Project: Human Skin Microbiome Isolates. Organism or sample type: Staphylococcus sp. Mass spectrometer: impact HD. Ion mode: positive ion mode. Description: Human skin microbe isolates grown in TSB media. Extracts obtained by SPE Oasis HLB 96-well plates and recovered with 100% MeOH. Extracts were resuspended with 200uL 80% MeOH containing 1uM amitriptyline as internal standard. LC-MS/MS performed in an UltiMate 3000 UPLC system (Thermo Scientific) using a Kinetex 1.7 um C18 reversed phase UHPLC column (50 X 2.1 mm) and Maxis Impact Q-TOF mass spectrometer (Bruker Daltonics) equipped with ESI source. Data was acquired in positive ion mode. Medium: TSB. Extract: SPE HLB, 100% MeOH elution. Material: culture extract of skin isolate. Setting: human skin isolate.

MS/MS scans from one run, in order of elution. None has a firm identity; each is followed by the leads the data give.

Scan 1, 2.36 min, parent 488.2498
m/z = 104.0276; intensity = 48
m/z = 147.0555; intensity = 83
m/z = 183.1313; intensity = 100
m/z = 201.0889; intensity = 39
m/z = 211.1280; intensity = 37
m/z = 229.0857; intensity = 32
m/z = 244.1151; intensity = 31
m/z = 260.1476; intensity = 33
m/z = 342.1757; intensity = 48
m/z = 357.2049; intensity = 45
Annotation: No confident match or formula.

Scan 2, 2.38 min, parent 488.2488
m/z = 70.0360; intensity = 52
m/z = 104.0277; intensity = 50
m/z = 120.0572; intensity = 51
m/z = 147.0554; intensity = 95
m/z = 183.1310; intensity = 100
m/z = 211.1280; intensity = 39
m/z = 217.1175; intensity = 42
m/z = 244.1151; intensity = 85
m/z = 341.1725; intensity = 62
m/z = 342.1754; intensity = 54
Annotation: No annotation.

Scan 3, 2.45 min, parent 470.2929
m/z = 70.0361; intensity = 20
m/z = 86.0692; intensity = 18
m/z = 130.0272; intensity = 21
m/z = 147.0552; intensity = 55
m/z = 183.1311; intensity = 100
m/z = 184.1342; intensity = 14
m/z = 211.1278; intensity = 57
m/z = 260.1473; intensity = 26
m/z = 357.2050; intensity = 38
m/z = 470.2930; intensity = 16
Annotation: No confident match or formula.

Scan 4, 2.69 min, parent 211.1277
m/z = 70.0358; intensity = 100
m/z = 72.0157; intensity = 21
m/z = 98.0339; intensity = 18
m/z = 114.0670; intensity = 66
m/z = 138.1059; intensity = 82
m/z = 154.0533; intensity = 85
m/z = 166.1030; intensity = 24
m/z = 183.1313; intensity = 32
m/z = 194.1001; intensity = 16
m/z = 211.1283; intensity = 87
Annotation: Precursor loses NH3 to 194.1001, CO to 183.1313.

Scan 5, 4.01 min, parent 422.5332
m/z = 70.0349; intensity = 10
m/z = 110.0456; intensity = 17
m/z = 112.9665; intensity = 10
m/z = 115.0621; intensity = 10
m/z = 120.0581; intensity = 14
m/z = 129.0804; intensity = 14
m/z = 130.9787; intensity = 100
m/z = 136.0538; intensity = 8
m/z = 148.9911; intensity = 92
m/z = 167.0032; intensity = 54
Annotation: Likely inorganic or metal-containing ion. (p = 0.80)

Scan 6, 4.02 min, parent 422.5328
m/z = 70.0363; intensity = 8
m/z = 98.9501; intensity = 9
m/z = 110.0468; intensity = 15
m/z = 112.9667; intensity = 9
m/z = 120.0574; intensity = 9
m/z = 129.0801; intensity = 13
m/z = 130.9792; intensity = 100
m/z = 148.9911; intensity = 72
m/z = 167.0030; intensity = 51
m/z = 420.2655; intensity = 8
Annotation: Likely inorganic or metal-containing ion. (p = 0.80)

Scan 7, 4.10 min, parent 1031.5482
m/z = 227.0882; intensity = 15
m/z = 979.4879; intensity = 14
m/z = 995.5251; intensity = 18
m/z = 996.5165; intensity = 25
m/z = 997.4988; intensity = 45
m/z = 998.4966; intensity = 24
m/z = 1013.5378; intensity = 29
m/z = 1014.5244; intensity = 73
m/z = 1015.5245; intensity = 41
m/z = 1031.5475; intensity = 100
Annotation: Precursor loses H2O to 1013.5378, 2 H2O to 995.5251.

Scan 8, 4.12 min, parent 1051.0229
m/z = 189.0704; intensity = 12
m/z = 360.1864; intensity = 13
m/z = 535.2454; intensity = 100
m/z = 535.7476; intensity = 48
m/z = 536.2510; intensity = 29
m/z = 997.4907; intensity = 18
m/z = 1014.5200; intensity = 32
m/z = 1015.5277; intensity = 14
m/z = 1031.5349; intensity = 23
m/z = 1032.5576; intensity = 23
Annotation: Unassigned.

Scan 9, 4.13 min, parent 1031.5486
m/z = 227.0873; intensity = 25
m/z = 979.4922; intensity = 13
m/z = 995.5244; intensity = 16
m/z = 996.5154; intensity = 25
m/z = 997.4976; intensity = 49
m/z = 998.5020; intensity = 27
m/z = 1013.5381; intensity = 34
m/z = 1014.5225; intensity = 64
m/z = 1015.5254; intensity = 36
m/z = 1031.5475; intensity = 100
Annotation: Precursor loses NH3 to 1014.5225, H2O to 1013.5381, 2 H2O to 995.5244.

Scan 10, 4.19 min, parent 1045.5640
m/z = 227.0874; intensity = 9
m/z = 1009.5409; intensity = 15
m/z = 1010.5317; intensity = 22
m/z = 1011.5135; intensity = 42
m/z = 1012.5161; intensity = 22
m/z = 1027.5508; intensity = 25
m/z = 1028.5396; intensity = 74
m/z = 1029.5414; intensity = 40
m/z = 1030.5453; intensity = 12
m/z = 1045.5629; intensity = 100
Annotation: Precursor loses H2O to 1027.5508, 2 H2O to 1009.5409.

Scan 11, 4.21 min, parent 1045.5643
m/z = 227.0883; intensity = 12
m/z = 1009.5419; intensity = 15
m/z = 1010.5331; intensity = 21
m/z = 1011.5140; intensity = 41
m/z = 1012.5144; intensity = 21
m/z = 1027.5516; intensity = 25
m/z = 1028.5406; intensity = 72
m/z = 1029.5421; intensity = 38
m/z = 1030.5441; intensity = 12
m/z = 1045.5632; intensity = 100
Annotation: Precursor loses H2O to 1027.5516, 2 H2O to 1009.5419.

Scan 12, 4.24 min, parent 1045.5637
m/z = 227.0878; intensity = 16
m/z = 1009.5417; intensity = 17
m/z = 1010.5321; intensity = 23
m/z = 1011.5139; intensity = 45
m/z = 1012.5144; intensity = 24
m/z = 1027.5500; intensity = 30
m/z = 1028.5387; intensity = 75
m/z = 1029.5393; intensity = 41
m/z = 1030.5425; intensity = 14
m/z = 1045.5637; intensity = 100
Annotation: Precursor loses H2O to 1027.5500, 2 H2O to 1009.5417.

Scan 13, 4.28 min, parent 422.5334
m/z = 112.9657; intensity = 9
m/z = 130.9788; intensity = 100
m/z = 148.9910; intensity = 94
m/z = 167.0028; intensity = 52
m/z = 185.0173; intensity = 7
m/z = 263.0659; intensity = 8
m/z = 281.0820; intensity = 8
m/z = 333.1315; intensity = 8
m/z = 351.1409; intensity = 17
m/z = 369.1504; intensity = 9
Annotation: Likely inorganic or metal-containing ion. (p = 0.80)

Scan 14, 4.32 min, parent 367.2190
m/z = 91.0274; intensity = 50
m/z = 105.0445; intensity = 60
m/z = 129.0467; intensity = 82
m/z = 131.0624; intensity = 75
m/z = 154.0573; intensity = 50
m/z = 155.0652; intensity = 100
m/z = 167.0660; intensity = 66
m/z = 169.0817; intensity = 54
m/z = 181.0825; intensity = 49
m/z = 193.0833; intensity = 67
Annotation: By mass alone: 105.0445 C6H5N2+.

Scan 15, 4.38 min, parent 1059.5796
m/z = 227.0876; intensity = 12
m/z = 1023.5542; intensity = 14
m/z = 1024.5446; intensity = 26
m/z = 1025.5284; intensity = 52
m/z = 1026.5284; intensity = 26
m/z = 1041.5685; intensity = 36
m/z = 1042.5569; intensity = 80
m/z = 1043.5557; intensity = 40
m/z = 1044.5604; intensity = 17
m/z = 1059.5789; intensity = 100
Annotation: Precursor loses H2O to 1041.5685, 2 H2O to 1023.5542.

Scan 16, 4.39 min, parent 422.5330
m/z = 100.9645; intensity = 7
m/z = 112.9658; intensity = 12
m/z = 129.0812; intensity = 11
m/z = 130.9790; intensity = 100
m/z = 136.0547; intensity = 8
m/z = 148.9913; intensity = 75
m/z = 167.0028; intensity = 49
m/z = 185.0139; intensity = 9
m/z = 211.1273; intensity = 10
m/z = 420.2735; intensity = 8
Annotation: Likely inorganic or metal-containing ion. (p = 0.80)

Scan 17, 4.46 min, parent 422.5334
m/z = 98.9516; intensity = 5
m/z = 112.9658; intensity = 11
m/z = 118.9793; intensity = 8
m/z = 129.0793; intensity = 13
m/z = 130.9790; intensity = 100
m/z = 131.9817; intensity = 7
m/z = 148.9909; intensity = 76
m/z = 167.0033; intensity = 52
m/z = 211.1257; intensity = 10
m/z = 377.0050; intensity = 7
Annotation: Likely inorganic or metal-containing ion. (p = 0.80)

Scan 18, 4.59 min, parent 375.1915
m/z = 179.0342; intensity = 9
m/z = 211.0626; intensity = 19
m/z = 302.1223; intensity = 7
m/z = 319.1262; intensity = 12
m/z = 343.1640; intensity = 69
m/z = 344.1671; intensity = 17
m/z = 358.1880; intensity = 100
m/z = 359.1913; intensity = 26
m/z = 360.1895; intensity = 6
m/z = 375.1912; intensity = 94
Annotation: Tentative composition C20H27N2O5+. Another ion of the same compound would help confirm this. (p = 0.57).
Peaks:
179.0342: C9H7O4+
211.0626: C13H9NO2+•
343.1640: C19H23N2O4+
358.1880: C20H26N2O4+•
375.1912: precursor

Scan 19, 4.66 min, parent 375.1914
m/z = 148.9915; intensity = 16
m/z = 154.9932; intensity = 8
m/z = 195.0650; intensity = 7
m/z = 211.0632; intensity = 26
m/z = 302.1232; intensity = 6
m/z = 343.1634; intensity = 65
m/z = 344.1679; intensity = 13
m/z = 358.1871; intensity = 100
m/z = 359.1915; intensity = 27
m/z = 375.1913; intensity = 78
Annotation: Tentative composition C20H27N2O5+. Another ion of the same compound would help confirm this.

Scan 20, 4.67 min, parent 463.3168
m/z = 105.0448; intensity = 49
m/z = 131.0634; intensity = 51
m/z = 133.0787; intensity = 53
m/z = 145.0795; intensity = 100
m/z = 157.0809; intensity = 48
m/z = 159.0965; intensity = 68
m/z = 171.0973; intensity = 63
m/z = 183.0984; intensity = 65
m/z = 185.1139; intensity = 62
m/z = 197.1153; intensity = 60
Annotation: By mass alone: 105.0448 C6H5N2+.

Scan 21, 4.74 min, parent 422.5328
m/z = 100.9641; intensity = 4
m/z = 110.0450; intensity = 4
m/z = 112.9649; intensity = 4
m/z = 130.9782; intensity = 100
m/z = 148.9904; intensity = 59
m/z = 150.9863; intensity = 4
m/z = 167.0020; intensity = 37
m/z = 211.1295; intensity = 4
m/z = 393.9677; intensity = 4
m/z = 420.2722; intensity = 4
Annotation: Likely inorganic or metal-containing ion. (p = 0.80)

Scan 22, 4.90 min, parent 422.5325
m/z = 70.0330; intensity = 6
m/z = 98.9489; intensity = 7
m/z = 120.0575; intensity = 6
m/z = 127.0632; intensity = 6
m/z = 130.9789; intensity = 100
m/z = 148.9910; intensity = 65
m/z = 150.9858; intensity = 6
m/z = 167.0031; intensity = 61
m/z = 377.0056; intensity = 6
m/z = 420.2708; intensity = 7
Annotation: Likely inorganic or metal-containing ion. (p = 0.80)

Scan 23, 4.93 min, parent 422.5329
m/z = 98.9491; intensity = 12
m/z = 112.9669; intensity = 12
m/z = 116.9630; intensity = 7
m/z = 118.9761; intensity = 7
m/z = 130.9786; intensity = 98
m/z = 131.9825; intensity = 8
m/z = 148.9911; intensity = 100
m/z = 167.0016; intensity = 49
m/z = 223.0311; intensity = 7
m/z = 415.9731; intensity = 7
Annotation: Likely inorganic or metal-containing ion. (p = 0.80)

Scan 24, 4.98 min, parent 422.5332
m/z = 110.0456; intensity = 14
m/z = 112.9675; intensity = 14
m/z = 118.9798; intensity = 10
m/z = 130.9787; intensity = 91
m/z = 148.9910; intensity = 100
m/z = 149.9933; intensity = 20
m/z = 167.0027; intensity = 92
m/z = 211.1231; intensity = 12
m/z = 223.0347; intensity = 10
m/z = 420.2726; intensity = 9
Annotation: Likely inorganic or metal-containing ion. (p = 0.80)

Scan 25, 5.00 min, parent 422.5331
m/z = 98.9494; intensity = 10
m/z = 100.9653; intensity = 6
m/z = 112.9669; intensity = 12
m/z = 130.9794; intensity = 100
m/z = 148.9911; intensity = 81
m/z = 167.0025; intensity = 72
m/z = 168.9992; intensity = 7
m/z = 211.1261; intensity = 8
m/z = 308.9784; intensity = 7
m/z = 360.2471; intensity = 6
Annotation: Likely inorganic or metal-containing ion. (p = 0.80)

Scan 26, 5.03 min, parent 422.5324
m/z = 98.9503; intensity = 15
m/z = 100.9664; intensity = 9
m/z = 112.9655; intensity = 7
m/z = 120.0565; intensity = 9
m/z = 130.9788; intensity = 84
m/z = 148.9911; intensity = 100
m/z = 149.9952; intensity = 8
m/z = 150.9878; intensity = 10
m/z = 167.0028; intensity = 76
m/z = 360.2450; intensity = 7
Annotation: Likely inorganic or metal-containing ion. (p = 0.80)

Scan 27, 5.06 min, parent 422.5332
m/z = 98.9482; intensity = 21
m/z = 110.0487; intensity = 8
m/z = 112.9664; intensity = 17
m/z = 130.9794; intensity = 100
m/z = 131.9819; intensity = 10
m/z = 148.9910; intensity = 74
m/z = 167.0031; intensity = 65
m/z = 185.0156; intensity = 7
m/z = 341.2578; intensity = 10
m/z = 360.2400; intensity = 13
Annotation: Likely inorganic or metal-containing ion. (p = 0.80)

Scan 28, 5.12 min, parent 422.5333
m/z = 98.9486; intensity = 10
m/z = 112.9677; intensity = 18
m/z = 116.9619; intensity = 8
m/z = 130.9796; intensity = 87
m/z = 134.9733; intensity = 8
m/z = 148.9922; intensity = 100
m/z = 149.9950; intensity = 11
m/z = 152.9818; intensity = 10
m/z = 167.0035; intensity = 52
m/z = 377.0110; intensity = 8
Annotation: Likely inorganic or metal-containing ion. (p = 0.80)

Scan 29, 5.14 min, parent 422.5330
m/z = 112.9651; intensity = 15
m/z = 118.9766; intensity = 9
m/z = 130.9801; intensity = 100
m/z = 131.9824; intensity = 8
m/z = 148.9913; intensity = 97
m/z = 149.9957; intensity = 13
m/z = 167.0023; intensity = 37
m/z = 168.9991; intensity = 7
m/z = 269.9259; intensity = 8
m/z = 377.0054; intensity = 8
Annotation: Likely inorganic or metal-containing ion. (p = 0.80)

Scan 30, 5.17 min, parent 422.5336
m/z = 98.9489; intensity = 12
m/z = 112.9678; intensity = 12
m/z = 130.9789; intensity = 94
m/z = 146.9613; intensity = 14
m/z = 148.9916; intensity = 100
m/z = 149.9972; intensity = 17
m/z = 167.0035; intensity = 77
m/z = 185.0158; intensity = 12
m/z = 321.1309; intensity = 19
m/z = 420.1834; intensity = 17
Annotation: Likely inorganic or metal-containing ion. (p = 0.80)

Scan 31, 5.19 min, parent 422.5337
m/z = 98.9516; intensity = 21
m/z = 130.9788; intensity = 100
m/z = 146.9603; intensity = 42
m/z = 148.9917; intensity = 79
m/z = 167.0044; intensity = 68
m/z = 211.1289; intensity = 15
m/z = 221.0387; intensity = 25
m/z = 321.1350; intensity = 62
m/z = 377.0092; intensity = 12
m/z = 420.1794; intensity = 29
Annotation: Likely inorganic or metal-containing ion. A better scan would help confirm this. (p = 0.78)

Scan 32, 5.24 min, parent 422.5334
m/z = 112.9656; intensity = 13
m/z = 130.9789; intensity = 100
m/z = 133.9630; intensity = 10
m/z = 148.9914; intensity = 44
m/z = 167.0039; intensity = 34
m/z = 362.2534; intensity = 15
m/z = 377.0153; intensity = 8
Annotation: Likely inorganic or metal-containing ion. (p = 0.80)

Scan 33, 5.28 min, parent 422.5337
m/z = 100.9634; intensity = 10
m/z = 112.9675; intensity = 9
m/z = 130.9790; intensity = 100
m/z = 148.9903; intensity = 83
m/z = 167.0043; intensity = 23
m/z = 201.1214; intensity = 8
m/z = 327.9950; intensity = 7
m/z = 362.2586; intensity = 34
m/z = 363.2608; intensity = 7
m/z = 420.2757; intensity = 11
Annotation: Likely inorganic or metal-containing ion. (p = 0.80)

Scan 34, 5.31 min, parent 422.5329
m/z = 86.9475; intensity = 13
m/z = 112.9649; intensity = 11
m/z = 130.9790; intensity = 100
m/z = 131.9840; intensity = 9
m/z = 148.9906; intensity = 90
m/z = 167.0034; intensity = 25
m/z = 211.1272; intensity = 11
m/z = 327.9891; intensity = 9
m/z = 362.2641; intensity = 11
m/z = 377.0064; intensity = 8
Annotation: Likely inorganic or metal-containing ion. (p = 0.80)
